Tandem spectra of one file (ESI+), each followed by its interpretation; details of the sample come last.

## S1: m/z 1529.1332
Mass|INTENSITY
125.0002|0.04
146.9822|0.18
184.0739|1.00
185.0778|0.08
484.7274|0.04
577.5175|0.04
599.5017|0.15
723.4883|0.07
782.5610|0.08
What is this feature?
Ion formula probably C84H160N3O16P2+. Likely class: Glycerophospholipids. This ion alone may not settle the call. Retention 10.7 min. Collision energy 27.5.
Peak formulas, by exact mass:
- 125.0002 C2H6O4P+
- 184.0739 C5H15NO4P+

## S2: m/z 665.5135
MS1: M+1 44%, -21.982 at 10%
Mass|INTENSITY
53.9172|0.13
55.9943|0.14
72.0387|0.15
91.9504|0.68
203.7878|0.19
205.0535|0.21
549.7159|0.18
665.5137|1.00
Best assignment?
Reads as inorganic or metal-containing ion. Retention 13.2 min. Collision energy 27.5.

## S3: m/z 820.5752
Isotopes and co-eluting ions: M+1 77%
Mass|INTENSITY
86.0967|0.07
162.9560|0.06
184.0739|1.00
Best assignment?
Ion formula probably C47H81NO8P+. The selected precursor is its M+2 isotope peak. Retention 8.9 min. Collision energy 27.5.

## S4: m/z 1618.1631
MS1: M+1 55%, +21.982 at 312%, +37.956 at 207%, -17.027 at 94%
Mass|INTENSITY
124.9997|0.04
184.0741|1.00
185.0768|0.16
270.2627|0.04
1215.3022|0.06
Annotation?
Ion formula probably C90H168N2NaO16P2+. Retention 8.8 min. Collision energy 27.5.

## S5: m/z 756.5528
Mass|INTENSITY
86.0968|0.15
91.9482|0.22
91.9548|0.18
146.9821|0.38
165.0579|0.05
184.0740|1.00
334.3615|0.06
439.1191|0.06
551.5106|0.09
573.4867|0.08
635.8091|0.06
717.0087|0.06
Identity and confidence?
Ion C42H79NO8P+, likely [M+H]+ of C42H78NO8P; structure open. Likely class: Glycerophospholipids. Retention 10.8 min. Collision energy 27.5.
Peak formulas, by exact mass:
- 86.0968 C5H12N+
- 184.0740 C5H15NO4P+
- 573.4867 C37H65O4+

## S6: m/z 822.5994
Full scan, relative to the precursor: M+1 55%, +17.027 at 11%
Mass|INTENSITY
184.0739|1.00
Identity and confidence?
Ion formula probably C47H85NO8P+. Likely class: Glycerophospholipids. Retention 10.7 min. Collision energy 27.5.
Peak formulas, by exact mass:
- 184.0739 C5H15NO4P+

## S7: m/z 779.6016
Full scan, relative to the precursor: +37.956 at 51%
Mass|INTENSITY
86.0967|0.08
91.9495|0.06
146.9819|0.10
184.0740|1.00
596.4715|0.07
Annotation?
Tentatively the lipid SM 40:5;O2 (C45H83N2O6P, [M+H]+). Retention 8.5 min. Collision energy 27.5.
Peak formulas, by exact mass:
- 86.0967 C5H12N+
- 184.0740 C5H15NO4P+

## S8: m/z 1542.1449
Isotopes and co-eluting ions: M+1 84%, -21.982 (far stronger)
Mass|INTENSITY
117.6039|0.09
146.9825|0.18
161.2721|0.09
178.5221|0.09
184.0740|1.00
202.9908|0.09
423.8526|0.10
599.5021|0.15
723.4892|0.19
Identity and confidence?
Tentatively the lipid PC 34:1 (C42H82NO8P, [2M+Na]+). This ion alone may not settle the call. Retention 10.8 min. Collision energy 27.5.
Peak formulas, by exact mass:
- 146.9825 C2H5NaO4P+

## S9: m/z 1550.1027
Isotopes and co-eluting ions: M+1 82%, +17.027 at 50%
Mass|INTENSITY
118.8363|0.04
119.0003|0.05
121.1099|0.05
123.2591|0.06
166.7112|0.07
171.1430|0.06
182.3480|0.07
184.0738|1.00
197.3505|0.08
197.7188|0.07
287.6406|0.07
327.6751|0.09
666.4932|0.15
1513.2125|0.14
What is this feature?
Tentatively the lipid PC O-36:6 (C44H78NO7P, [2M+Na]+). This ion alone may not settle the call. Retention 8.5 min. Collision energy 27.5.

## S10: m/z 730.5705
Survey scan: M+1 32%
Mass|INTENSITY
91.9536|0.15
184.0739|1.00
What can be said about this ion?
Ion formula probably C41H81NO7P+. Likely class: Glycerophospholipids. Retention 9.5 min. Collision energy 27.5.
Peak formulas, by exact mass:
- 184.0739 C5H15NO4P+

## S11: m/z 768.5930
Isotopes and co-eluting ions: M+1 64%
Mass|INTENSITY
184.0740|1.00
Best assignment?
Ion C44H83NO7P+, likely [M+H]+ of C44H82NO7P; structure open. Likely class: Glycerophospholipids. Retention 9.0 min. Collision energy 27.5.
Peak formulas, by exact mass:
- 184.0740 C5H15NO4P+

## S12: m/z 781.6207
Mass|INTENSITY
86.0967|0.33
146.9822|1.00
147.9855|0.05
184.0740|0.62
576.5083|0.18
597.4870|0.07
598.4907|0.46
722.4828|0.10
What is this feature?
Ion formula C45H86N2O6P+; adduct and structure open. The spectrum may be mixed. Retention 9.4 min. Collision energy 27.5.

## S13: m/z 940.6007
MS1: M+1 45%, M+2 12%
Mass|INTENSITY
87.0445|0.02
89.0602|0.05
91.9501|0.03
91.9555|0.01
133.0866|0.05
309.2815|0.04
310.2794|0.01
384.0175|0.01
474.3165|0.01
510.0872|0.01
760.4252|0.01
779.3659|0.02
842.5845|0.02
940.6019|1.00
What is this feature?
Tentatively CC(C)(C)c1cc(CCC(=O)OCC(CO)(COC(=O)CCc2cc(C(C)(C)C)c(O)c(C(C)(C)C)c2)COC(=O)CCc2cc(C(C)(C)C)c(O)c(C(C)(C)C)c2)cc(C(C)(C)C)c1O (C56H84O10, [M+Na]+). The selected precursor is its M+1 isotope peak. Retention 5.2 min. Collision energy 27.5.

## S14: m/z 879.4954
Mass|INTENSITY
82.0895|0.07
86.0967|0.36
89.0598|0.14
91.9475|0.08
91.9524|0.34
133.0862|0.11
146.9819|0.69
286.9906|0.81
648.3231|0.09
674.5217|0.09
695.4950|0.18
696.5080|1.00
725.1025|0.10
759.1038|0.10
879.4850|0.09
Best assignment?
By mass alone: 89.0598 C4H9O2+, 86.0967 C5H12N+. Possible markers: 86.0967 (leucine or isoleucine immonium). The spectrum may be mixed. Retention 8.2 min. Collision energy 27.5.

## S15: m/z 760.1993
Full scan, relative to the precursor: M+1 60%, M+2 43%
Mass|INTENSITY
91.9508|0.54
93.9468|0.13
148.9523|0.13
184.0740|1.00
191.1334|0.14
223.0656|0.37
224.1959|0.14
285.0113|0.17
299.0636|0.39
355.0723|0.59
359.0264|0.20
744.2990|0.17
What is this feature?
Reads as siloxane background ion. A better scan would help confirm this. Retention 7.5 min. Collision energy 27.5.

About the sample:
Species: Mus musculus
Mass spectrometer: Thermo Q Exactive Orbitrap
Treatment: dimethyl fumarate
Medium: high-fat diet
Material: blood plasma
This injection: sample source: Plasma; diet: HFD; chromatography: Reversed phase; Thermo Acclaim C30 (150 x 2.1mm,3um)
Data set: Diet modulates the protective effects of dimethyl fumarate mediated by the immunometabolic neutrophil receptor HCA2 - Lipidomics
